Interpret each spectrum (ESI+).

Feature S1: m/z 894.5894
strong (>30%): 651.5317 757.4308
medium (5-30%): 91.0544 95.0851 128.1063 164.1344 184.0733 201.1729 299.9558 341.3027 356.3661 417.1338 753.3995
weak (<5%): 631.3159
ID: Small ions: 95.0851 C7H11+, 91.0544 C7H7+. tR 49.3 min.

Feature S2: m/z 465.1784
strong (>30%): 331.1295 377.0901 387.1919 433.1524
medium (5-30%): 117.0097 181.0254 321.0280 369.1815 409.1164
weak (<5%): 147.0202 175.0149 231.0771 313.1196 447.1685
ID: Precursor loses CH4O to 433.1524, C4H8 to 409.1164. Ranked ion formulas (unconfirmed): C20H35O8P2+ 0.59. The first would be C20H34O8P2 as [M+H]+. Assuming C20H35O8P2+: fragment formulas: 433.1524 C19H31O7P2+, 409.1164 C16H27O8P2+, 377.0901 C15H23O7P2+, 369.1815 C19H30O5P+, 321.0280 C11H15O7P2+, 313.1196 C15H22O5P+, 181.0254 C5H10O5P+. tR 16.2 min.

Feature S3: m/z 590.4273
strong (>30%): 133.0856 165.0907 [C10H13O2+] 247.2050 [C17H27O+] 291.2311 [C19H31O2+]
medium (5-30%): 121.0645 [C8H9O+] 131.0698 [C6H11O3+] 147.0800 [C10H11O+] 177.1117 209.1166 [C12H17O3+] 273.2206 [C19H29O+] 447.2574 [C22H39O9+ loss of C9H21N]
weak (<5%): 149.0957 [C10H13O+] 191.1063 [C12H15O2+] 335.2572
ID: [M+NH4]+ of C31H56O9; a weak lead is CCCCCCCCCc1ccc(OCCOCCOCCOCCOCCOCCOCCOCCO)cc1 or something close to it. tR 15.7 min.
Possible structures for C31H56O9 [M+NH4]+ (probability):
CCCCCCCCCc1ccc(OCCOCCOCCOCCOCCOCCOCCOCCO)cc1 0.32
CCCCCCC(C)(C)c1ccc(OCCOCCOCCOCCOCCOCCOCCOCCO)cc1 0.06
CCC(C)CCC(CC)c1ccc(OCCOCCOCCOCCOCCOCCOCCOCCO)cc1 0.04
CCCCC(CCCC)c1ccc(OCCOCCOCCOCCOCCOCCOCCOCCO)cc1 0.04
CCCCCC(C)(CC)c1ccc(OCCOCCOCCOCCOCCOCCOCCOCCO)cc1 0.03
not listed 0.51

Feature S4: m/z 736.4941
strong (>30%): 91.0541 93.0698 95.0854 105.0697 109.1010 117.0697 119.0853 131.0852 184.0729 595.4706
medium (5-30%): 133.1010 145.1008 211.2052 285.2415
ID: Small ions: 145.1008 C11H13+, 133.1010 C10H13+, 131.0852 C10H11+, 119.0853 C9H11+, 117.0697 C9H9+, 109.1010 C8H13+, 105.0697 C8H9+, 95.0854 C7H11+, 93.0698 C7H9+, 91.0541 C7H7+. Commonly read as 91.0541 (benzyl or tropylium), though other structures fit. tR 47.1 min.

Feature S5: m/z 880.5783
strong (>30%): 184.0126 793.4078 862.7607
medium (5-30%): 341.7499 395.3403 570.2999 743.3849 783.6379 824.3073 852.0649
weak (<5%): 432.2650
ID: A weak lead: PC 42:8, C50H84NO8P, [M+Na]+. tR 49.5 min.

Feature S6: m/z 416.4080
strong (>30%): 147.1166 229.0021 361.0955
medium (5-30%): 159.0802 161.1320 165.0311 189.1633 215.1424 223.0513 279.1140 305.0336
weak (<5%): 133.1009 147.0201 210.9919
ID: Small ions: 161.1320 C12H17+, 147.1166 C11H15+. tR 42.8 min.

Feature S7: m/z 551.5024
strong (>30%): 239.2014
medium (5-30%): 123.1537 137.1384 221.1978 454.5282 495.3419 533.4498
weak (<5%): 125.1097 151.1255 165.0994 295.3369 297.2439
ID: The ion is C35H67O4+. A better scan would help confirm this. tR 47.9 min.

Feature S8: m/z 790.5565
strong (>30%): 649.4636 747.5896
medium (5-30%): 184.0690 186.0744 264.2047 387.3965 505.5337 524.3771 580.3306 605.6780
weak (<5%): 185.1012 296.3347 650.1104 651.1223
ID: Tentative composition C42H81NO10P+. tR 55.5 min.

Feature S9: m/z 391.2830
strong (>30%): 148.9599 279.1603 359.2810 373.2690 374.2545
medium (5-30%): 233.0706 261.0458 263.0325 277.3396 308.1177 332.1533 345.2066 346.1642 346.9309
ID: Tentative composition C24H39O4+. tR 8.1 min.

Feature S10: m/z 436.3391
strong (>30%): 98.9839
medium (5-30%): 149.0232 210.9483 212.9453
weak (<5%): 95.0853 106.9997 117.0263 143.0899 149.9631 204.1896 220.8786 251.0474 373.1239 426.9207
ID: Tentative composition C26H46NO4+. Some main peaks are unassigned, so the spectrum may be mixed. tR 51.5 min.

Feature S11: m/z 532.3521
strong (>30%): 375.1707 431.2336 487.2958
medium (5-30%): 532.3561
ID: Precursor loses C2H7N to 487.2958. Ranked ion formulas (unconfirmed): C33H46N3O3+ 0.09. tR 21.2 min.

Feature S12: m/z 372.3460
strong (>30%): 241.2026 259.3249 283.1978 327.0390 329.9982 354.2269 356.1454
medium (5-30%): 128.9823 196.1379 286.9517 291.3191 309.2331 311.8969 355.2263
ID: Tentative composition C22H46NO3+. Some main peaks are unassigned, so the spectrum may be mixed. tR 38.4 min.

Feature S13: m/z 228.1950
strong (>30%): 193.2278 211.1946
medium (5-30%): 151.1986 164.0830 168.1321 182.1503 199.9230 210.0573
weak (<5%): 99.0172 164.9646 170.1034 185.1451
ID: Tentative composition C13H26NO2+. tR 26.0 min.

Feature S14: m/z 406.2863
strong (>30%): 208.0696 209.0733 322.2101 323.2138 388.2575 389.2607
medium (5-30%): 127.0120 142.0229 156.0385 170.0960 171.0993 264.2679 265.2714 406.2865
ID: Precursor loses NH3 to 389.2607. Small ions: 170.0960 C12H12N+. tR 30.7 min.

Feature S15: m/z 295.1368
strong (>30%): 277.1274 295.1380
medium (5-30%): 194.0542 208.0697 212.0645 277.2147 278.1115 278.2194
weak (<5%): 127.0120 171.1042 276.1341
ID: Precursor loses H2O to 277.1274. Ranked ion formulas (unconfirmed): C11H20N4NaO4+ 0.29. tR 6.6 min.

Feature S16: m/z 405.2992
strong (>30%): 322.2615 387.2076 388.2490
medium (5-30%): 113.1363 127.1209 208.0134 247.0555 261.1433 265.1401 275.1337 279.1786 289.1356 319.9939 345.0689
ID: Tentative composition C25H41O4+. A better scan would help confirm this. Some main peaks are unassigned, so the spectrum may be mixed. tR 33.4 min.

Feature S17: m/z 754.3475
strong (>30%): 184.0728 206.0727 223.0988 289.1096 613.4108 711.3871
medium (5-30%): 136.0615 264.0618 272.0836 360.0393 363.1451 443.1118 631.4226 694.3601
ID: Small ions: 136.0615 C5H6N5+. Commonly read as 136.0615 (protonated adenine), though other structures fit. tR 32.2 min.

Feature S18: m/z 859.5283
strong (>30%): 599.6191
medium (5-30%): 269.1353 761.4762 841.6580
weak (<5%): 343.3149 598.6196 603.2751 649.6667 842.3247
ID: Tentative composition C50H76NaO10+. Some main peaks are unassigned, so the spectrum may be mixed. tR 44.4 min.

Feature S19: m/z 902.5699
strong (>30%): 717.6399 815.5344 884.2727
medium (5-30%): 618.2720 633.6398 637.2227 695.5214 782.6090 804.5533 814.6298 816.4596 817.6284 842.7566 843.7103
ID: Tentative composition C47H85NO13P+. tR 47.3 min.

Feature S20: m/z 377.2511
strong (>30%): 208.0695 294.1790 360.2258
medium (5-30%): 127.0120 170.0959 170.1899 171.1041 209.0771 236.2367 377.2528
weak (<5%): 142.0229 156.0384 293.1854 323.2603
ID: Precursor loses NH3 to 360.2258. Small ions: 170.1899 C11H24N+, 170.0959 C12H12N+. Ranked ion formulas (unconfirmed): C18H34N4NaO3+ 0.32. tR 27.3 min.

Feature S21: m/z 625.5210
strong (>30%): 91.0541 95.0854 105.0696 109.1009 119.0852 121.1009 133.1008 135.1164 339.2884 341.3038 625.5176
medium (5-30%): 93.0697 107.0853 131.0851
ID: Small ions: 135.1164 C10H15+, 133.1008 C10H13+, 131.0851 C10H11+, 121.1009 C9H13+, 119.0852 C9H11+, 109.1009 C8H13+, 107.0853 C8H11+, 105.0696 C8H9+, 95.0854 C7H11+, 93.0697 C7H9+, 91.0541 C7H7+. Commonly read as 91.0541 (benzyl or tropylium), though other structures fit. tR 47.1 min.

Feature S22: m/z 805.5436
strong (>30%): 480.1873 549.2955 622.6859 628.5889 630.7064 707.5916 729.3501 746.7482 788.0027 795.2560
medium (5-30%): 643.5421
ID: Tentative composition C45H78N2O8P+. Another ion of the same compound would help confirm this. tR 51.1 min.

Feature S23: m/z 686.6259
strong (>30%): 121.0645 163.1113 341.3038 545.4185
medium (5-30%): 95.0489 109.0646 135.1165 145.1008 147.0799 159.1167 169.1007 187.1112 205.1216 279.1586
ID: Small ions: 169.1007 C13H13+, 159.1167 C12H15+, 145.1008 C11H13+, 135.1165 C10H15+, 121.0645 C8H9O+, 109.0646 C7H9O+, 95.0489 C6H7O+. tR 28.8 min.

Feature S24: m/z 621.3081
strong (>30%): 225.0669 [C11H14O3P+] 229.0981 [C11H18O3P+] 239.0823 [C12H16O3P+] 415.1788 [C20H33O5P2+] 433.1526 [C19H31O7P2+ loss of C14H20]
medium (5-30%): 215.1427 [C15H19O+] 223.0514 [C11H12O3P+] 271.2053 [C19H27O+] 279.1140 [C15H20O3P+] 281.1296 [C15H22O3P+] 335.1760 [C19H28O3P+] 337.1920 [C19H30O3P+] 453.1219 [C21H27O7P2+ loss of C12H24] 509.1848 [C25H35O7P2+ loss of C8H16]
ID: Tentative composition C33H51O7P2+. tR 42.3 min.

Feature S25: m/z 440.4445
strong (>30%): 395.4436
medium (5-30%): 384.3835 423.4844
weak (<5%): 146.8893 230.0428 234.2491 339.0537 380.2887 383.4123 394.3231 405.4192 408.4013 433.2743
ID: Tentative composition C28H58NO2+. Some main peaks are unassigned, so the spectrum may be mixed. tR 29.3 min.

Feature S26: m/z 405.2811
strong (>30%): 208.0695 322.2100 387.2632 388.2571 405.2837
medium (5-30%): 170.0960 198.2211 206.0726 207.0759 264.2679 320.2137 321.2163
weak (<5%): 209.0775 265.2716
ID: Small ions: 170.0960 C12H12N+. Ranked ion formulas (unconfirmed): C20H38N4NaO3+ 0.21. tR 34.4 min.

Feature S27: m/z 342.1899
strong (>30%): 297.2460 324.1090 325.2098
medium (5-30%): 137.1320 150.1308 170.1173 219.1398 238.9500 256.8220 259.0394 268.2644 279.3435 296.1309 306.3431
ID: Small ions: 170.1173 C9H16NO2+, 137.1320 C10H17+. tR 7.5 min.

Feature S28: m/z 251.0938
strong (>30%): 233.0834 [C13H14ClN2+ loss of H2O] 251.0941 [C13H16ClN2O+ precursor]
medium (5-30%): 166.0415 [C9H9ClN+ loss of C4H7NO] 204.0567 [C12H11ClN+ loss of CH5NO] 221.0832 [C12H14ClN2+ loss of CH2O] 222.0675 [C12H13ClNO+ loss of CH3N] 234.0673 [C13H13ClNO+ loss of NH3]
weak (<5%): 144.9271 190.0414 206.0728
ID: Likely formula C13H15ClN2O ([M+H]+, ion C13H16ClN2O+). tR 5.3 min.

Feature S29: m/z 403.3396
strong (>30%): 385.3315 [C23H45O4+ loss of H2O]
medium (5-30%): 95.0852 [C7H11+] 101.0595 [C5H9O2+] 109.1009 [C8H13+] 119.0700 [C5H11O3+] 206.0722 320.2151 386.2632 403.3412 [C23H47O5+ precursor]
weak (<5%): 123.1166 [C9H15+] 170.0960 264.2684 320.1820 367.3298
ID: Tentative composition C23H47O5+. Another ion of the same compound would help confirm this. tR 28.8 min.

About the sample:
Sample origin: Mus musculus
Mass spectrometer: LTQ Orbitrap Velos
Preparation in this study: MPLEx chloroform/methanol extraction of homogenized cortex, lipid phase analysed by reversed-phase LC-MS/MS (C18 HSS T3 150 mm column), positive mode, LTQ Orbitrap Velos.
Run details: material: brain cortex; time: 4 days; method: LC-MS/MS lipidomics, positive mode, C18 150 mm; extract: MPLEx chloroform/methanol, lipid phase; treatment: mock (PBS); strain: C57BL/6J
Dataset: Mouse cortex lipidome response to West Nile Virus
Tags: omics, lipidomics, WNV
